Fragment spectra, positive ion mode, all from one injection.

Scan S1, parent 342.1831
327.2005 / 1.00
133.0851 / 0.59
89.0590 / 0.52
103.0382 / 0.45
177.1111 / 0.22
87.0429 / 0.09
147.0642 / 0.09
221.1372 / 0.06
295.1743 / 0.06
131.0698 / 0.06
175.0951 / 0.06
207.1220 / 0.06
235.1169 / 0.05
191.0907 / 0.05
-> Probably not a sample metabolite as such: magnesium adduct ion, MgC18H28N3S+. Confidence 0.64. tR 2.6 min.

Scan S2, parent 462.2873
89.0590 / 1.00 [C4H9O2+]
133.0850 / 0.99 [C6H13O3+]
177.1111 / 0.48 [C8H17O4+]
459.2794 / 0.41
460.2830 / 0.36
134.0883 / 0.16
221.1373 / 0.13 [C10H21O5+]
178.1145 / 0.11
90.0623 / 0.09
87.0433 / 0.07 [C4H7O2+]
265.1641 / 0.06
415.2535 / 0.04 [C18H39O10+ (loss of CH5NO)]
131.0690 / 0.04
371.2264 / 0.04
-> Ion C19H44NO11+, likely [M+NH4]+ of C19H40O11; structure open. A better scan would help confirm this. Confidence 0.77. tR 2.9 min.
Possible structures for C19H40O11 [M+NH4]+ (probability): OCCOCCOCCOCCOCCOCCOCCOCCOCCOCO: 0.20; COC(O)COCCOCCOCCOCCOCCOCCOCCOCCO: 0.03; not listed: 0.77

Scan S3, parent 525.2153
349.1837 / 1.00 [C16H29O8+]
525.2154 / 0.72 [C20H38NaO14+ (precursor)]
350.1866 / 0.15
508.1845 / 0.07
120.0807 / 0.06
509.1786 / 0.05 [C19H34NaO14+ (loss of CH4)]
258.1026 / 0.05
146.0260 / 0.04
318.1416 / 0.03
240.0977 / 0.03
523.2657 / 0.03
498.2032 / 0.03
351.1790 / 0.02
379.1324 / 0.02
-> Ion C20H38NaO14+, likely [M+Na]+ of C20H38O14; structure open. A better scan would help confirm this. Confidence 0.77. tR 2.5 min.
Possible structures for C20H38O14 [M+Na]+ (probability): O=C(O)C1OC(OCCOCCOCCOCCOCCOCCOCCO)C(O)C(O)C1O (in silico): 0.12; not listed: 0.88

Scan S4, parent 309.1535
103.0387 / 1.00 [C4H7O3+]
103.0744 / 0.27 [C5H11O2+]
191.0892 / 0.14
87.0437 / 0.12 [C4H7O2+]
147.0617 / 0.11
181.0419 / 0.09
163.0956 / 0.08 [C7H15O4+]
104.0768 / 0.07
89.0600 / 0.07 [C4H9O2+]
309.1519 / 0.07 [C13H25O8+ (precursor)]
132.0699 / 0.06
119.0716 / 0.05
279.1449 / 0.05
131.0691 / 0.05 [C6H11O3+]
-> Best ion formula, uncertain: C13H25O8+. A better scan would help confirm this. Confidence 0.72. tR 2.6 min.

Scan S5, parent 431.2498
431.2494 / 1.00
282.1809 / 0.94 [C14H24N3O3+]
132.0643 / 0.78 [C5H10NO3+]
300.1899 / 0.51 [C14H26N3O4+]
231.1317 / 0.30 [C10H19N2O4+]
201.1217 / 0.20 [C9H17N2O3+]
183.1115 / 0.18 [C9H15N2O2+]
283.1844 / 0.17
86.0955 / 0.15 [C5H12N+]
173.1274 / 0.12 [C8H17N2O2+]
159.1125 / 0.11 [C7H15N2O2+]
301.1961 / 0.10
318.1664 / 0.06
232.1336 / 0.05
-> Ion C19H35N4O7+, likely [M+H]+ of C19H34N4O7; structure open. Likely class: Carboxylic acids and derivatives. Confidence 0.81. tR 2.3 min.

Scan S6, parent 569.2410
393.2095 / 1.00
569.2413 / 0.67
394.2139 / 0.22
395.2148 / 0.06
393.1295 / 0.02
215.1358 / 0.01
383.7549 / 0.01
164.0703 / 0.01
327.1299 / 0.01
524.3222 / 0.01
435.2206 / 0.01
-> Ion C22H42NaO15+, likely [M+Na]+ of C22H42O15; structure open. Confidence 0.83. tR 2.6 min.
Possible structures for C22H42O15 [M+Na]+ (probability): O=C(O)C1OC(OCCOCCOCCOCCOCCOCCOCCOCCO)C(O)C(O)C1O (in silico): 0.15; not listed: 0.85

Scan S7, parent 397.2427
133.0849 / 1.00 [C6H13O3+]
89.0592 / 0.94 [C4H9O2+]
177.1119 / 0.34 [C8H17O4+]
103.0397 / 0.24
90.0577 / 0.11
87.0440 / 0.11 [C4H7O2+]
397.2484 / 0.08
134.0851 / 0.08
221.1433 / 0.08
131.0696 / 0.08 [C6H11O3+]
395.2143 / 0.08
175.0923 / 0.08
219.1319 / 0.06
177.0789 / 0.05
-> [M+H-H2O]+ of C18H38O10; best candidate, uncertain: Nonaethylene glycol, OCCOCCOCCOCCOCCOCCOCCOCCOCCO. Another ion of the same compound would help confirm this. Confidence 0.56. tR 2.8 min.

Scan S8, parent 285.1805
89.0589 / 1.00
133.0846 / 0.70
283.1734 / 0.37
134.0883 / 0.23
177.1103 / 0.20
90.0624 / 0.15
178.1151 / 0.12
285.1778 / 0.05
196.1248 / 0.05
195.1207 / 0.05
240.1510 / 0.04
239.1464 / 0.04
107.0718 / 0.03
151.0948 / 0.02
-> Best ion formula, uncertain: C14H25N2O4+. Another ion of the same compound would help confirm this. Confidence 0.83. tR 2.4 min.

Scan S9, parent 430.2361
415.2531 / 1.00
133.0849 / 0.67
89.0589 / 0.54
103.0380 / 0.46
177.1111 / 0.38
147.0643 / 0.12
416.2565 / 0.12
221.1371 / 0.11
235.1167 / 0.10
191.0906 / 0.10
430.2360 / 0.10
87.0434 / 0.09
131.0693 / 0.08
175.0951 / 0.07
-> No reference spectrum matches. Formula: undetermined. Small ions: 103.0380 C4H7O3+, 89.0589 C4H9O2+, 87.0434 C4H7O2+. tR 2.8 min.

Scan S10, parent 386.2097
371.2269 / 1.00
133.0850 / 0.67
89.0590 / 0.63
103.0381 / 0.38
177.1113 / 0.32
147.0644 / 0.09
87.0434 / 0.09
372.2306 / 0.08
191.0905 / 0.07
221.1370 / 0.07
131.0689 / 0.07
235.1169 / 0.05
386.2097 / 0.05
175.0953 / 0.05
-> Probably not a sample metabolite as such: magnesium adduct ion, MgC13H34N2O9+. Confidence 0.74. tR 2.7 min.

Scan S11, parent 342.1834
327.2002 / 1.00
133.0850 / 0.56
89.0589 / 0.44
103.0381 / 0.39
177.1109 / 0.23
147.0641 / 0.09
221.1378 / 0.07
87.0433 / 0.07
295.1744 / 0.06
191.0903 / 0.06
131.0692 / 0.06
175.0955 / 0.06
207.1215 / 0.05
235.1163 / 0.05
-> Probably not a sample metabolite as such: magnesium adduct ion, MgC18H28N3S+. Confidence 0.64. tR 2.6 min.

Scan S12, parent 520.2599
327.2015 / 1.00 [C14H31O8+]
349.1837 / 0.80
89.0586 / 0.49 [C4H9O2+]
133.0851 / 0.43 [C6H13O3+]
141.0179 / 0.22 [C6H5O4+]
518.2610 / 0.15
177.1101 / 0.10
328.2075 / 0.10
182.0816 / 0.09
221.1345 / 0.09
132.0663 / 0.08
389.1828 / 0.07
283.1703 / 0.07
341.1807 / 0.07 [C14H29O9+]
-> Best ion formula, uncertain: C20H42NO14+. Another ion of the same compound would help confirm this. Confidence 0.52. tR 2.5 min.

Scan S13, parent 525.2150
349.1820 / 1.00 [C14H30NaO8+]
525.2145 / 0.86 [C20H38NaO14+ (precursor)]
350.1880 / 0.14
240.0918 / 0.02
235.9328 / 0.02
361.1198 / 0.02
349.0550 / 0.02
490.1673 / 0.02
315.0787 / 0.02
329.1469 / 0.02
120.0784 / 0.02
327.1952 / 0.02
212.0959 / 0.02
508.1857 / 0.02
-> Ion C20H38NaO14+, likely [M+Na]+ of C20H38O14; structure open. A better scan would help confirm this. Confidence 0.78. tR 2.5 min.
Possible structures for C20H38O14 [M+Na]+ (probability): O=C(O)C1OC(OCCOCCOCCOCCOCCOCCOCCO)C(O)C(O)C1O (in silico): 0.12; not listed: 0.88

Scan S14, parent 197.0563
197.0564 / 1.00 [C11H10NaO2+ (precursor)]
168.0536 / 0.45 [C10H9NaO+•]
146.0408 / 0.08
133.0318 / 0.06
148.0555 / 0.06
155.0461 / 0.06 [C9H8NaO+ (loss of C2H2O)]
159.0496 / 0.04
177.0456 / 0.03
139.0493 / 0.03
163.0285 / 0.03
126.0438 / 0.02
145.0195 / 0.02
133.0145 / 0.02
151.0246 / 0.01
-> Best ion formula, uncertain: C11H10NaO2+. Another ion of the same compound would help confirm this. Confidence 0.61. tR 2.6 min.

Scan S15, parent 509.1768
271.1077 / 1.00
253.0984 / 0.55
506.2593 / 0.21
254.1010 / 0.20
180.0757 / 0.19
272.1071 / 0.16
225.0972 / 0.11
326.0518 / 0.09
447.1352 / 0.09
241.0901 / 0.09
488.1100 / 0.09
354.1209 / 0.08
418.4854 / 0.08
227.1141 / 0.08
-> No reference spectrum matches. Formula: undetermined. tR 2.3 min.

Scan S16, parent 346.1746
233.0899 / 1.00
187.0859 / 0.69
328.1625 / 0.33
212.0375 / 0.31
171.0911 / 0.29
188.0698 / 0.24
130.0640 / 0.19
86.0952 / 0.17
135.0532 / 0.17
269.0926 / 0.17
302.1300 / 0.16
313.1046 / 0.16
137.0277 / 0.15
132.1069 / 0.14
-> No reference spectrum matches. Candidate ion formulas, none certain: C18H24N3O4+ (54% of fragment height). The first would be C18H23N3O4 as [M+H]+. Under C18H24N3O4+: main product ions: 328.1625 C18H22N3O3+, 233.0899 C12H13N2O3+, 188.0698 C11H10NO2+, 187.0859 C11H11N2O+, 171.0911 C11H11N2+, 130.0640 C9H8N+, 86.0952 C5H12N+. Neutral losses: H2O to 328.1625. tR 2.5 min.

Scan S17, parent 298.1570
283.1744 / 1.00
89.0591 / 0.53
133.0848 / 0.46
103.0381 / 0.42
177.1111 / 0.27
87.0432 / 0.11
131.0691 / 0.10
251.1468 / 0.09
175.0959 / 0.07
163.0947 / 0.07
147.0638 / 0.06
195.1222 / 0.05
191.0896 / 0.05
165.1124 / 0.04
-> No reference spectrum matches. Formula: undetermined. Small ions: 89.0591 C4H9O2+, 87.0432 C4H7O2+. tR 2.4 min.

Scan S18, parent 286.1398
86.0962 / 1.00 [C5H12N+]
155.0443 / 0.52 [C6H7N2O3+]
132.0999 / 0.42
286.1393 / 0.35 [C12H20N3O5+ (precursor)]
240.1334 / 0.32 [C11H18N3O3+ (loss of CH2O2)]
268.1296 / 0.14
113.0325 / 0.08
156.0500 / 0.08
128.0678 / 0.07
87.0980 / 0.07
183.1480 / 0.06 [C10H19N2O+]
183.0567 / 0.06
85.0369 / 0.06
141.1036 / 0.04
-> Best ion formula, uncertain: C12H20N3O5+. A better scan would help confirm this. Confidence 0.71. tR 2.3 min.

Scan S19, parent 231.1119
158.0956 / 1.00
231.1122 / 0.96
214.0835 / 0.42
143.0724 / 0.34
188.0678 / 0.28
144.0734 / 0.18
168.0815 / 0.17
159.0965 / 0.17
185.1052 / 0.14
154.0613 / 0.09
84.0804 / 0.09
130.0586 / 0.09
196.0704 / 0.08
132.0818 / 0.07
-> The ion is C13H15N2O2+. A better scan would help confirm this. tR 2.5 min.

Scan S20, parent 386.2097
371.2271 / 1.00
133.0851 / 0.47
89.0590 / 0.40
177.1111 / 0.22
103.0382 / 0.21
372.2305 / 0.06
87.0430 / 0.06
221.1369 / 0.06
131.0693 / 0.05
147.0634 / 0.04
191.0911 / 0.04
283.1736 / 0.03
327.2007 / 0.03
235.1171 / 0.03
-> Probably not a sample metabolite as such: magnesium adduct ion, MgC13H34N2O9+. A better scan would help confirm this. Confidence 0.73. tR 2.7 min.

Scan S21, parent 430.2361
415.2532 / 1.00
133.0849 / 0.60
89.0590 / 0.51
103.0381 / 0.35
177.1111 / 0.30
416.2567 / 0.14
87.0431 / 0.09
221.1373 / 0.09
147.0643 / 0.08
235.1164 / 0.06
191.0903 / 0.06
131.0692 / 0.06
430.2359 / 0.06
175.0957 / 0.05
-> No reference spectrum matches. Formula: undetermined. Small ions: 103.0381 C4H7O3+, 89.0590 C4H9O2+, 87.0431 C4H7O2+. tR 2.8 min.

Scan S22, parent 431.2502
282.1793 / 1.00 [C14H24N3O3+]
431.2469 / 0.73 [C19H35N4O7+ (precursor)]
132.0656 / 0.50 [C5H10NO3+]
300.1924 / 0.38
201.1234 / 0.33 [C9H17N2O3+]
86.0953 / 0.32 [C5H12N+]
173.1266 / 0.27 [C8H17N2O2+]
283.1866 / 0.21 [C11H27N2O6+]
183.1120 / 0.20 [C9H15N2O2+]
429.2346 / 0.14
187.1018 / 0.13
319.1786 / 0.12
189.0799 / 0.11
227.1065 / 0.09 [C15H15O2+]
-> Ion C19H35N4O7+, likely [M+H]+ of C19H34N4O7; structure open. A better scan would help confirm this. Confidence 0.76. tR 2.3 min.

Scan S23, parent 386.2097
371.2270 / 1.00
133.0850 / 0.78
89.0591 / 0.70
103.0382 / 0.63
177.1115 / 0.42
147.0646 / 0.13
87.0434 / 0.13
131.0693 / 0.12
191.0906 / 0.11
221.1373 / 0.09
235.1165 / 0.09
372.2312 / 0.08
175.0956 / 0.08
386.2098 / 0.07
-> Probably not a sample metabolite as such: magnesium adduct ion, MgC13H34N2O9+. Confidence 0.74. tR 2.7 min.

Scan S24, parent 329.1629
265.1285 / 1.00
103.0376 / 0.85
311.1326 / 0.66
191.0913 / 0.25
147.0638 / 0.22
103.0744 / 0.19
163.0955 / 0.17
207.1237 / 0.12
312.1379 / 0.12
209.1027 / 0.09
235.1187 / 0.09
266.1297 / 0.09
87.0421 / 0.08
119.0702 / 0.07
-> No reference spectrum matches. Formula: undetermined. Small ions: 119.0702 C5H11O3+, 103.0376 C4H7O3+. tR 2.5 min.

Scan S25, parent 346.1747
327.2006 / 1.00
183.0773 / 0.48 [C11H9N3+•]
133.0849 / 0.45
89.0588 / 0.44
328.2040 / 0.30
177.1111 / 0.17
344.2268 / 0.07
329.2059 / 0.05
221.1377 / 0.04
283.1753 / 0.04
134.0888 / 0.04
239.1476 / 0.04
161.0639 / 0.03
178.1151 / 0.03
-> Ion C18H24N3O4+, likely [M+H]+ of C18H23N3O4; structure open. Likely class: Carboxylic acids and derivatives. A better scan would help confirm this. Confidence 0.78. tR 2.5 min.

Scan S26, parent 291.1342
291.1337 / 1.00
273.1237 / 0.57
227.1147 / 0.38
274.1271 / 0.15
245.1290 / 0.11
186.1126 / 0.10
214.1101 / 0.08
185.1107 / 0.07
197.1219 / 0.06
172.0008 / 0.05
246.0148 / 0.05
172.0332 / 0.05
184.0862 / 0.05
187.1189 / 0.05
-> Best ion formula, uncertain: C15H19N2O4+. tR 2.3 min.

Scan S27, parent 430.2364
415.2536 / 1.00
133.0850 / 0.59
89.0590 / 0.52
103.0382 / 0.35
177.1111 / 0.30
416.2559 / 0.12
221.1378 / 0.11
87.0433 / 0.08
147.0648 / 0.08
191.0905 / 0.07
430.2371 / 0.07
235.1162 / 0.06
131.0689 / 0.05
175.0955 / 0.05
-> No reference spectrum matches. Formula: undetermined. Small ions: 103.0382 C4H7O3+, 89.0590 C4H9O2+, 87.0433 C4H7O2+. tR 2.8 min.

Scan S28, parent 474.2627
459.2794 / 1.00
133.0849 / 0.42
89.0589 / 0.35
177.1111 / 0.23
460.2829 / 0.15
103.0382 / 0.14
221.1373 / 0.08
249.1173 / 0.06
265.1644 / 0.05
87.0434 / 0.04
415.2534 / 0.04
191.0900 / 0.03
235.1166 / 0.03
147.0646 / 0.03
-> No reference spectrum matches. Formula: undetermined. Small ions: 103.0382 C4H7O3+, 89.0589 C4H9O2+. tR 2.9 min.

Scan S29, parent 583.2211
583.2198 / 1.00 [C22H40NaO16+ (precursor)]
407.1895 / 0.92 [C18H31O10+]
408.1914 / 0.24
349.1836 / 0.22
409.1974 / 0.05
124.9980 / 0.05
133.0864 / 0.04
251.0874 / 0.04 [C11H16NaO5+]
350.1933 / 0.04
89.0619 / 0.04
351.1882 / 0.03
277.1004 / 0.03
533.1575 / 0.03
580.3179 / 0.03
-> Best ion formula, uncertain: C22H40NaO16+. Another ion of the same compound would help confirm this. Confidence 0.69. tR 2.6 min.

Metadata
Sample origin: Homo sapiens
MS platform: maXis impact HD
Material: stool (fecal swab)
Method: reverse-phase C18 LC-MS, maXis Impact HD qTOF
Extract: 90% ethanol-water
Data set: American Gut Phase 1 - Metabolomics
Tags: human, stool, fecal, metabolome
